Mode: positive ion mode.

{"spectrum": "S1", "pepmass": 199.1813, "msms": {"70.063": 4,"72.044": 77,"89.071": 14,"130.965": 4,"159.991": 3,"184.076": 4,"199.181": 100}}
[M+H]+ of C11H22N2O, probably Cycluron, CN(C)C(=O)NC1CCCCCCC1. Class: Organic carbonic acids and derivatives. (p = 0.71). tR 4.9 min.
Peaks: m/z 72.044 C3H6NO+ (loss of C8H17N) | m/z 89.071 C3H9N2O+ (loss of C8H14) | m/z 199.181 precursor
Candidates for C11H22N2O [M+H]+, with the chance of each: Cycluron, CN(C)C(=O)NC1CCCCCCC1: 0.71 | 3-(3,5-dimethylcyclohexyl)-1,1-dimethylurea, CC1CC(C)CC(NC(=O)N(C)C)C1: 0.04 | something else: 0.25

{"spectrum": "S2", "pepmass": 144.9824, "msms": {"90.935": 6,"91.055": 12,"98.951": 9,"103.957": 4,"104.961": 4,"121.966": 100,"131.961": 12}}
Reads as inorganic or metal-containing ion. (p = 0.80). tR 5.6 min.

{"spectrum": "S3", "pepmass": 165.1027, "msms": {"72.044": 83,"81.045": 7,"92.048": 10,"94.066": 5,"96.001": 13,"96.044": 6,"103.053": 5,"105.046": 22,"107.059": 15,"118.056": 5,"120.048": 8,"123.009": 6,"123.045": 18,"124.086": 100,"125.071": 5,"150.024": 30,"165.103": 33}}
Tentative composition C9H13N2O+. This spectrum alone may not be enough to confirm it. tR 5.1 min.

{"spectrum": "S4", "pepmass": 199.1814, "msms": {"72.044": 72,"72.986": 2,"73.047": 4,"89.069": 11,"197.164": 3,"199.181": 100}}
Tentatively Cycluron, CN(C)C(=O)NC1CCCCCCC1 (C11H22N2O, [M+H]+). Class: Organic carbonic acids and derivatives. (p = 0.63). tR 4.9 min.
Peaks: m/z 72.044 C3H6NO+ (loss of C8H17N) | m/z 199.181 precursor
Candidates for C11H22N2O [M+H]+, with the chance of each: Cycluron, CN(C)C(=O)NC1CCCCCCC1: 0.63 | 3-(3,5-dimethylcyclohexyl)-1,1-dimethylurea, CC1CC(C)CC(NC(=O)N(C)C)C1: 0.05 | something else: 0.32

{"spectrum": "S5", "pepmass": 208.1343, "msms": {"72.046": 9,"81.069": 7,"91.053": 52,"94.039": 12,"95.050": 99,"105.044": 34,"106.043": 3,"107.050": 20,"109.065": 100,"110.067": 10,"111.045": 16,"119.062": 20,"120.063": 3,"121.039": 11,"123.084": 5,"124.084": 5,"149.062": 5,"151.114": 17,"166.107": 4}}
By mass alone: 111.045 C6H7O2+, 109.065 C7H9O+, 107.050 C7H7O+, 81.069 C6H9+. tR 4.4 min.

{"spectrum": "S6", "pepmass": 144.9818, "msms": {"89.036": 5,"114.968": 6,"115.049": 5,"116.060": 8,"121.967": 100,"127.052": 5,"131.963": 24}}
Reads as inorganic or metal-containing ion. (p = 0.65). tR 4.8 min.

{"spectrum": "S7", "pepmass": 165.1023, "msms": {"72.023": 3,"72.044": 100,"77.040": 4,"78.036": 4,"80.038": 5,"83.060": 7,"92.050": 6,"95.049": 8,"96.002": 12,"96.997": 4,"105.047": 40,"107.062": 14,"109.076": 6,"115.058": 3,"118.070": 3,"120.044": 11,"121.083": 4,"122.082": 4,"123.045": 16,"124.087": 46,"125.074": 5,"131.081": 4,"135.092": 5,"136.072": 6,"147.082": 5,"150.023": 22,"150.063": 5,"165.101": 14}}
Ion formula C9H13N2O+; adduct and structure open. May be an in-source fragment. tR 5.5 min.

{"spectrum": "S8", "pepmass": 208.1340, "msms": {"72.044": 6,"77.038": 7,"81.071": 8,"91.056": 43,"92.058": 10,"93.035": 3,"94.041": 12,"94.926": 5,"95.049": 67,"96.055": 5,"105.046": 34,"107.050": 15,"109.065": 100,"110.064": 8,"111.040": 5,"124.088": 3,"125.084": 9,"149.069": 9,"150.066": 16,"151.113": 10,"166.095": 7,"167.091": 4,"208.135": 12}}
Tentative composition C12H18NO2+. This spectrum alone may not be enough to confirm it. (p = 0.55). tR 5.2 min.
Peaks: m/z 77.038 C6H5+ (loss of C6H13NO2) | m/z 81.071 C6H9+ (loss of C6H9NO2) | m/z 94.041 C6H6O+• | m/z 95.049 C6H7O+ (loss of C6H11NO) | m/z 107.050 C7H7O+ (loss of C5H11NO) | m/z 109.065 C7H9O+ (loss of C5H9NO) | m/z 208.135 precursor

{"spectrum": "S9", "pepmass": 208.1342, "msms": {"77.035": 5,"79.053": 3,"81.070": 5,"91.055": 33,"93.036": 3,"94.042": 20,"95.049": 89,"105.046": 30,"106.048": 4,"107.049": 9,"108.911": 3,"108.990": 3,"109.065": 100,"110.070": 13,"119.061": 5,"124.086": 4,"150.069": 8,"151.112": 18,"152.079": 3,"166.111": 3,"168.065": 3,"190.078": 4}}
By mass alone: 151.112 C10H15O+, 91.055 C7H7+. Possible markers: 91.055 (benzyl or tropylium). tR 4.5 min.

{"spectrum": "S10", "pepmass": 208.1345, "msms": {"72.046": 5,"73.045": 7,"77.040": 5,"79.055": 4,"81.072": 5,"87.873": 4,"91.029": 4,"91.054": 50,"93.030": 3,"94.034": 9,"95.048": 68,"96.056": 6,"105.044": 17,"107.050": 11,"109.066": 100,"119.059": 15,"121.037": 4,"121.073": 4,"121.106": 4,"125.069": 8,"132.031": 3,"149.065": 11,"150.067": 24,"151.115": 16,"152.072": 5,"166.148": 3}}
By mass alone: 107.050 C7H7O+. tR 5.0 min.

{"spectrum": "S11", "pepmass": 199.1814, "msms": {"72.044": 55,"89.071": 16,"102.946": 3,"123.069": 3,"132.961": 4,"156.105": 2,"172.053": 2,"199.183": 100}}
Tentative formulas, best first: C11H23N2O+, score 0.71. If right, neutral C11H22N2O, [M+H]+. Under C11H23N2O+: peaks explained: 89.071 C3H9N2O+, 72.044 C3H6NO+. tR 4.7 min.

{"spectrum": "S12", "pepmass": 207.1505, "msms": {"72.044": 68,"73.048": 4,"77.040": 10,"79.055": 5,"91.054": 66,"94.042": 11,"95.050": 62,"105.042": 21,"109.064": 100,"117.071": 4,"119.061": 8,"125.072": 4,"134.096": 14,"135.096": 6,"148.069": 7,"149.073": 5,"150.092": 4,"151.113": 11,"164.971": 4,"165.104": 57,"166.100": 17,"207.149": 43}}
By mass alone: 119.061 C7H7N2+, 95.050 C6H7O+, 91.054 C7H7+. Possible markers: 91.054 (benzyl or tropylium). tR 5.3 min.

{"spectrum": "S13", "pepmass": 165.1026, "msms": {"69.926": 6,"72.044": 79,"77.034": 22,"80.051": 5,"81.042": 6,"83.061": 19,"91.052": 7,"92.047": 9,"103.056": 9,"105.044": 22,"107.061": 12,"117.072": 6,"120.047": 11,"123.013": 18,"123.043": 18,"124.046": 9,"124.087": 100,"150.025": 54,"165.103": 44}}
Tentative composition C9H13N2O+. tR 5.3 min.

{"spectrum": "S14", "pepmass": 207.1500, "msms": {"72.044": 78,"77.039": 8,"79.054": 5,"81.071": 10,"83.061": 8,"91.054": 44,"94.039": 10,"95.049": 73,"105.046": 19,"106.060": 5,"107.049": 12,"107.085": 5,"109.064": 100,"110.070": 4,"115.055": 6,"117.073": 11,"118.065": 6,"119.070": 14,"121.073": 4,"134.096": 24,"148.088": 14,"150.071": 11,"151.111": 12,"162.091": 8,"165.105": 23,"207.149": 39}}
Tentative composition C12H19N2O+. This spectrum alone may not be enough to confirm it. (p = 0.82). tR 5.2 min.
Peaks: m/z 72.044 C3H6NO+ (loss of C9H13N) | m/z 77.039 C6H5+ (loss of C6H14N2O) | m/z 79.054 C6H7+ (loss of C6H12N2O) | m/z 83.061 C4H7N2+ (loss of C8H12O) | m/z 91.054 C7H7+ (loss of C5H12N2O) | m/z 95.049 C6H7O+ (loss of C6H12N2) | m/z 105.046 C6H5N2+ (loss of C6H14O) | m/z 107.049 C7H7O+ (loss of C5H12N2) | m/z 107.085 C8H11+ (loss of C4H8N2O) | m/z 115.055 C9H7+ (loss of C3H12N2O) | m/z 118.065 C8H8N+ (loss of C4H11NO) | m/z 148.088 C10H12O+• | m/z 151.111 C10H15O+ (loss of C2H4N2) | m/z 207.149 precursor

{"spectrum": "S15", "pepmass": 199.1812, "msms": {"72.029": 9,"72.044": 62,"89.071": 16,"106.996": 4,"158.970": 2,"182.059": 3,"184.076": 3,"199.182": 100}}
[M+H]+ of C11H22N2O, probably Cycluron, CN(C)C(=O)NC1CCCCCCC1. Class: Organic carbonic acids and derivatives. (p = 0.75). tR 4.6 min.
Peaks: m/z 72.044 C3H6NO+ (loss of C8H17N) | m/z 89.071 C3H9N2O+ (loss of C8H14) | m/z 199.182 precursor
Candidates for C11H22N2O [M+H]+, with the chance of each: Cycluron, CN(C)C(=O)NC1CCCCCCC1: 0.75 | 3-(3,5-dimethylcyclohexyl)-1,1-dimethylurea, CC1CC(C)CC(NC(=O)N(C)C)C1: 0.03 | something else: 0.22

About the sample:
Mass spectrometer: maXis
Material: pesticide standard mix 3
Run type: standard
Method: LC-MS/MS, qTOF maXis II HD
Project: Pesticide standards on the qTOF Maxis II HD in positive and negative ionisation mode. Collected for the EU project 3D-Plant2Cells
Tags: Standards, Pesticides
